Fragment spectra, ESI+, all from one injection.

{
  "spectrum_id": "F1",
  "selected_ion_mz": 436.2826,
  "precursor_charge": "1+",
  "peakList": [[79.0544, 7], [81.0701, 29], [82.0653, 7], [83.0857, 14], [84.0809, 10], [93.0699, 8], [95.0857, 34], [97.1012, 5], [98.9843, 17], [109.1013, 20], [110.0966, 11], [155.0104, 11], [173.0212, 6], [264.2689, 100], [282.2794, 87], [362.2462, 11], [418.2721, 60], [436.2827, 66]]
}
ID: Probably LPE O-16:2, C21H42NO6P, as [M+H]+. Estimated probability 0.74. It comes off at 287 s.
Assigned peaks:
  m/z 436.2827 C21H43NO6P+ (precursor)
  m/z 418.2721 C21H41NO5P+
  m/z 362.2462 C18H37NO4P+
  m/z 282.2794 C18H36NO+
  m/z 264.2689 C18H34N+
  m/z 173.0212 C3H10O6P+
  m/z 155.0104 C3H8O5P+
  m/z 110.0966 C7H12N+
  m/z 109.1013 C8H13+
  m/z 98.9843 H4O4P+
  m/z 97.1012 C7H13+
  m/z 95.0857 C7H11+
  m/z 93.0699 C7H9+
  m/z 84.0809 C5H10N+
  m/z 83.0857 C6H11+
  m/z 82.0653 C5H8N+
  m/z 81.0701 C6H9+
  m/z 79.0544 C6H7+

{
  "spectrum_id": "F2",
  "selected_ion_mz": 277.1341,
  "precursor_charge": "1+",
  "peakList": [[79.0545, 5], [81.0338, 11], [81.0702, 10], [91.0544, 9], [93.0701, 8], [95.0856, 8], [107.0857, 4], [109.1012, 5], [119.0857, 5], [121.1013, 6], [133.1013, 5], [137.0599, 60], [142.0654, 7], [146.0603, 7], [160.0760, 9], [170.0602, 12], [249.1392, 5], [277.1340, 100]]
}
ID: Composition C18H17N2O+; not identified further. This scan alone may not settle the call. Estimated probability 0.92. It comes off at 277 s.
Assigned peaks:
  m/z 277.1340 C18H17N2O+ (precursor)
  m/z 249.1392 C17H17N2+
  m/z 170.0602 C11H8NO+
  m/z 160.0760 C10H10NO+
  m/z 146.0603 C9H8NO+
  m/z 142.0654 C10H8N+
  m/z 119.0857 C9H11+
  m/z 107.0857 C8H11+
  m/z 95.0856 C7H11+
  m/z 93.0701 C7H9+
  m/z 91.0544 C7H7+
  m/z 81.0702 C6H9+
  m/z 81.0338 C5H5O+
  m/z 79.0545 C6H7+

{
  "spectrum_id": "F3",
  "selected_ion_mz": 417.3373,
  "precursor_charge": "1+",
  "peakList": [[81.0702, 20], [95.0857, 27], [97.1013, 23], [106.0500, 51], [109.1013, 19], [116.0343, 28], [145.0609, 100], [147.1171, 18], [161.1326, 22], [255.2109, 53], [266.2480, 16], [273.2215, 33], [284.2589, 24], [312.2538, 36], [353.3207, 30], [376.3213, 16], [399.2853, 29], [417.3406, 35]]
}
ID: Composition C27H45O3+; not identified further. Likely class: Steroids and steroid derivatives. This scan alone may not settle the call. Estimated probability 0.98. It comes off at 288 s.
Assigned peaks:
  m/z 417.3406 C27H45O3+ (precursor)
  m/z 353.3207 C26H41+
  m/z 273.2215 C19H29O+
  m/z 255.2109 C19H27+
  m/z 161.1326 C12H17+
  m/z 147.1171 C11H15+
  m/z 109.1013 C8H13+
  m/z 97.1013 C7H13+
  m/z 95.0857 C7H11+
  m/z 81.0702 C6H9+

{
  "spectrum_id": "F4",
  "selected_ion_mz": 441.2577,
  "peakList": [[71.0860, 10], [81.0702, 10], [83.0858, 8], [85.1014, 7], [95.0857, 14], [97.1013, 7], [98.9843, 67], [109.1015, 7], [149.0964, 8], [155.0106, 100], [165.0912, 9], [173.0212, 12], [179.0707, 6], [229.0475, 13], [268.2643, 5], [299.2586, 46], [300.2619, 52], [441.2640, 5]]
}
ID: Small ions: 149.0964 C10H13O+, 109.1015 C8H13+, 97.1013 C7H13+, 95.0857 C7H11+, 85.1014 C6H13+, 83.0858 C6H11+, 81.0702 C6H9+, 71.0860 C5H11+. It comes off at 276 s.

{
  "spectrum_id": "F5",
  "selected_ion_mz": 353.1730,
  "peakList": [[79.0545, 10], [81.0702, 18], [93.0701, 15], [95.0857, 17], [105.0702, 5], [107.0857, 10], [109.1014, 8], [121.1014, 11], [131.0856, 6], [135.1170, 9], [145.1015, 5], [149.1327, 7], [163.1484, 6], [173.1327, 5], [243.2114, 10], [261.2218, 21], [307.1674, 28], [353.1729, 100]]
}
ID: Ion C20H26NaO4+, likely [M+Na]+ of C20H26O4; structure open. Estimated probability 0.80. It comes off at 284 s.
Chance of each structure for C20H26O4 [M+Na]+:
  Carnosol, CC(C)c1cc2c(c(O)c1O)C13CCCC(C)(C)C1CC2OC3=O: 13%
  none of these: 87%
Assigned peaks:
  m/z 353.1729 C20H26NaO4+ (precursor)
  m/z 307.1674 C19H24NaO2+
  m/z 173.1327 C13H17+
  m/z 163.1484 C12H19+
  m/z 149.1327 C11H17+
  m/z 145.1015 C11H13+
  m/z 131.0856 C10H11+
  m/z 109.1014 C8H13+
  m/z 107.0857 C8H11+
  m/z 105.0702 C8H9+
  m/z 95.0857 C7H11+
  m/z 93.0701 C7H9+
  m/z 81.0702 C6H9+
  m/z 79.0545 C6H7+

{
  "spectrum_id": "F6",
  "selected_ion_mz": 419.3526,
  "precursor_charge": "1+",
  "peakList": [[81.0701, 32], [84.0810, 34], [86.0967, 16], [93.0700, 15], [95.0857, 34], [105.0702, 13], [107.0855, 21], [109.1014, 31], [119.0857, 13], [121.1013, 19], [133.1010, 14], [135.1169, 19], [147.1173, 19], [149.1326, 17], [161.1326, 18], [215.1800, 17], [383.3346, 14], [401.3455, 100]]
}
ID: Small ions: 161.1326 C12H17+, 149.1326 C11H17+, 147.1173 C11H15+, 119.0857 C9H11+, 109.1014 C8H13+, 107.0855 C8H11+, 105.0702 C8H9+, 95.0857 C7H11+, 93.0700 C7H9+, 86.0967 C5H12N+, 84.0810 C5H10N+, 81.0701 C6H9+. Often a marker: 86.0967 (leucine or isoleucine immonium), 84.0810 (lysine or pipecolate immonium); isomers are possible. It comes off at 281 s.

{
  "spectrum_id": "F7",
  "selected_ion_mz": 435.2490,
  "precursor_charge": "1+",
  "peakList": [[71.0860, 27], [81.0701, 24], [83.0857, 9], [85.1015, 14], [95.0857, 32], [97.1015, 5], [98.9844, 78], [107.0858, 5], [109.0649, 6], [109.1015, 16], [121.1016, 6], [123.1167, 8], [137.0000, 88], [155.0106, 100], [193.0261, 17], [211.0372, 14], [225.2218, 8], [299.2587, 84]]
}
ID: Candidate ion formulas, none certain: C19H41NaO7P+ (score 0.11, explains 100%). Small ions: 123.1167 C9H15+, 109.1015 C8H13+, 109.0649 C7H9O+, 107.0858 C8H11+, 97.1015 C7H13+, 95.0857 C7H11+, 85.1015 C6H13+, 83.0857 C6H11+, 81.0701 C6H9+, 71.0860 C5H11+. It comes off at 285 s.

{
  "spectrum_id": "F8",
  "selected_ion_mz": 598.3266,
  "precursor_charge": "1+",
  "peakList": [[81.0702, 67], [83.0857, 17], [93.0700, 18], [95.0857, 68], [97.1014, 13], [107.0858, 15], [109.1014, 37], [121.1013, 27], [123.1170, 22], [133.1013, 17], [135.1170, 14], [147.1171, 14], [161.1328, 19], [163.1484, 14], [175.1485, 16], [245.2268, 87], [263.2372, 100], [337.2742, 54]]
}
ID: Tentatively the lipid SQMG 18:2 (C27H48O11S, [M+NH4]+). Estimated probability 0.57. It comes off at 282 s.
Assigned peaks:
  m/z 337.2742 C21H37O3+
  m/z 263.2372 C18H31O+
  m/z 245.2268 C18H29+
  m/z 175.1485 C13H19+
  m/z 163.1484 C12H19+
  m/z 161.1328 C12H17+
  m/z 147.1171 C11H15+
  m/z 123.1170 C9H15+
  m/z 109.1014 C8H13+
  m/z 107.0858 C8H11+
  m/z 97.1014 C7H13+
  m/z 95.0857 C7H11+
  m/z 93.0700 C7H9+
  m/z 83.0857 C6H11+
  m/z 81.0702 C6H9+

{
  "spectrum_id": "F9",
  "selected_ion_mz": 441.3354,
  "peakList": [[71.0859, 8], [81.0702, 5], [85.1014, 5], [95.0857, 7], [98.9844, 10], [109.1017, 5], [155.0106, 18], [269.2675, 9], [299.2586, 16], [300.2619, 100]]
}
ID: Tentative composition C29H45O3+. This scan alone may not settle the call. Much of the strong signal is not assigned to this ion. It comes off at 280 s.

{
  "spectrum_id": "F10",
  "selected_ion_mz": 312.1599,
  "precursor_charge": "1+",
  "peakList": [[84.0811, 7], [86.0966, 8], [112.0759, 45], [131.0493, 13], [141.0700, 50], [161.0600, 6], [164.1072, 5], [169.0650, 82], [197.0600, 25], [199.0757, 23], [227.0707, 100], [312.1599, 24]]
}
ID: [M+H]+ of C19H21NO3; a weak lead is Piperettine, O=C(C=CC=CC=Cc1ccc2c(c1)OCO2)N1CCCCC1 or something close to it. Likely class: Benzodioxoles. Estimated probability 0.53. It comes off at 272 s.
Chance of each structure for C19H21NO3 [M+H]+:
  Piperettine, O=C(C=CC=CC=Cc1ccc2c(c1)OCO2)N1CCCCC1: 41%
  none of these: 59%
Assigned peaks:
  m/z 312.1599 C19H22NO3+ (precursor)
  m/z 227.0707 C14H11O3+
  m/z 199.0757 C13H11O2+
  m/z 197.0600 C13H9O2+
  m/z 169.0650 C12H9O+
  m/z 164.1072 C10H14NO+
  m/z 161.0600 C10H9O2+
  m/z 141.0700 C11H9+
  m/z 131.0493 C9H7O+
  m/z 112.0759 C6H10NO+
  m/z 86.0966 C5H12N+
  m/z 84.0811 C5H10N+

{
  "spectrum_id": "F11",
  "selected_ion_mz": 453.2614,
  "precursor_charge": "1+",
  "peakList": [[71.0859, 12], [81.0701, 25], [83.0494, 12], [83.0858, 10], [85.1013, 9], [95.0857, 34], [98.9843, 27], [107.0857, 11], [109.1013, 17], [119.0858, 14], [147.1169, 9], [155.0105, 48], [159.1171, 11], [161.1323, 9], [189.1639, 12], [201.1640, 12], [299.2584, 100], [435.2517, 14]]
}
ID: Tentative composition C21H42O8P+. Likely class: Glycerophospholipids. Estimated probability 0.70. It comes off at 276 s.
Assigned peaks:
  m/z 435.2517 C21H40O7P+
  m/z 299.2584 C18H35O3+
  m/z 201.1640 C15H21+
  m/z 189.1639 C14H21+
  m/z 161.1323 C12H17+
  m/z 159.1171 C12H15+
  m/z 155.0105 C3H8O5P+
  m/z 147.1169 C11H15+
  m/z 119.0858 C9H11+
  m/z 109.1013 C8H13+
  m/z 107.0857 C8H11+
  m/z 98.9843 H4O4P+
  m/z 95.0857 C7H11+
  m/z 85.1013 C6H13+
  m/z 83.0858 C6H11+
  m/z 83.0494 C5H7O+
  m/z 81.0701 C6H9+
  m/z 71.0859 C5H11+

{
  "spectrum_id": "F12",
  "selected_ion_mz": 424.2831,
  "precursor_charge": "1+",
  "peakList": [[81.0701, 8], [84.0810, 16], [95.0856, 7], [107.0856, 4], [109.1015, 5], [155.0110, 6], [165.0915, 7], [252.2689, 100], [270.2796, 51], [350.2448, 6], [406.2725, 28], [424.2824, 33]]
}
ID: Tentatively the lipid LPE O-15:1 (C20H42NO6P, [M+H]+). Estimated probability 0.70. It comes off at 288 s.
Assigned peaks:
  m/z 424.2824 C20H43NO6P+ (precursor)
  m/z 406.2725 C20H41NO5P+
  m/z 350.2448 C17H37NO4P+
  m/z 270.2796 C17H36NO+
  m/z 252.2689 C17H34N+
  m/z 165.0915 C10H13O2+
  m/z 155.0110 C3H8O5P+
  m/z 109.1015 C8H13+
  m/z 107.0856 C8H11+
  m/z 95.0856 C7H11+
  m/z 84.0810 C5H10N+
  m/z 81.0701 C6H9+

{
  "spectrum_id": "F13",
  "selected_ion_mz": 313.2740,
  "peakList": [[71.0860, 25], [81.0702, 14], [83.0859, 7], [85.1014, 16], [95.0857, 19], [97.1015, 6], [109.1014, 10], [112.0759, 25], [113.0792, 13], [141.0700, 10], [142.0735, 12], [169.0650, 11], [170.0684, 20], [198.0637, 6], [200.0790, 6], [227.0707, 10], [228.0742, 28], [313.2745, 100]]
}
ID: Small ions: 112.0759 C6H10NO+, 109.1014 C8H13+, 97.1015 C7H13+, 95.0857 C7H11+, 85.1014 C6H13+, 83.0859 C6H11+, 81.0702 C6H9+, 71.0860 C5H11+. It comes off at 284 s.

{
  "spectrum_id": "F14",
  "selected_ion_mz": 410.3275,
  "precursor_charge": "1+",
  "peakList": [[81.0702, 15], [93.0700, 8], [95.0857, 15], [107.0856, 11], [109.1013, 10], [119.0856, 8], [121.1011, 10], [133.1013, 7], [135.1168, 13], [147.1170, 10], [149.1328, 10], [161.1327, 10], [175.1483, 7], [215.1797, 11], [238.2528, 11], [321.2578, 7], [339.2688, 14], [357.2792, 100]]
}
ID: [M+NH4]+ of C24H40O4; probably Deoxycholic acid, CC(CCC(=O)O)C1CCC2C3CCC4CC(O)CCC4(C)C3CC(O)C12C or a near isomer. Likely class: Steroids and steroid derivatives. Estimated probability 0.83. It comes off at 267 s.
Chance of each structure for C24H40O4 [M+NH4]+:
  Deoxycholic acid, CC(CCC(=O)O)C1CCC2C3CCC4CC(O)CCC4(C)C3CC(O)C12C: 20%
  Hyodeoxycholic acid, CC(CCC(=O)O)C1CCC2C3CC(O)C4CC(O)CCC4(C)C3CCC12C: 8%
  ChenoDeoxyCholic acid, CC(CCC(=O)O)C1CCC2C3C(O)CC4CC(O)CCC4(C)C3CCC12C: 8%
  CC(CCC(=O)O)C1CCC2C3CCC4CC(O)CCC4(C)C3C(O)CC12C: 4%
  11beta,12beta-Dihydroxy-5beta-cholan-24-oic Acid, CC(CCC(=O)O)C1CCC2C3CCC4CCCCC4(C)C3C(O)C(O)C12C: 4%
  none of these: 56%
Assigned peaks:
  m/z 357.2792 C24H37O2+
  m/z 339.2688 C24H35O+
  m/z 321.2578 C24H33+
  m/z 238.2528 C16H32N+
  m/z 215.1797 C16H23+
  m/z 175.1483 C13H19+
  m/z 161.1327 C12H17+
  m/z 149.1328 C11H17+
  m/z 147.1170 C11H15+
  m/z 119.0856 C9H11+
  m/z 109.1013 C8H13+
  m/z 107.0856 C8H11+
  m/z 95.0857 C7H11+
  m/z 93.0700 C7H9+
  m/z 81.0702 C6H9+

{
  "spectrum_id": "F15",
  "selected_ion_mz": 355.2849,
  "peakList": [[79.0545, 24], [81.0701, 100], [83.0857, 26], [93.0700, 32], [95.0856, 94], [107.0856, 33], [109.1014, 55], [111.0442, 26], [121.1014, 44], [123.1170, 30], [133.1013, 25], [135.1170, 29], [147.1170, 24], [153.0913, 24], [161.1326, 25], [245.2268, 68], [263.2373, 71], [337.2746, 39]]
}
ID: Ion C21H39O4+, likely [M+H]+ of C21H38O4; structure open. Estimated probability 0.94. It comes off at 283 s.
Assigned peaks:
  m/z 337.2746 C21H37O3+
  m/z 263.2373 C18H31O+
  m/z 245.2268 C18H29+
  m/z 161.1326 C12H17+
  m/z 153.0913 C9H13O2+
  m/z 147.1170 C11H15+
  m/z 123.1170 C9H15+
  m/z 111.0442 C6H7O2+
  m/z 109.1014 C8H13+
  m/z 107.0856 C8H11+
  m/z 95.0856 C7H11+
  m/z 93.0700 C7H9+
  m/z 83.0857 C6H11+
  m/z 81.0701 C6H9+
  m/z 79.0545 C6H7+

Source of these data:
The study covers: Homo sapiens, Solanum lycopersicum
Acquired on: Q Exactive
Group: mixture percent fecal 1_fecal 2_tomato_serum: 20_40_20_20
Extract: 70/30 methanol/water, SPE
Method: C18-RTshift chromatography, positive mode, Q Exactive
Material: mixture of extracts
Data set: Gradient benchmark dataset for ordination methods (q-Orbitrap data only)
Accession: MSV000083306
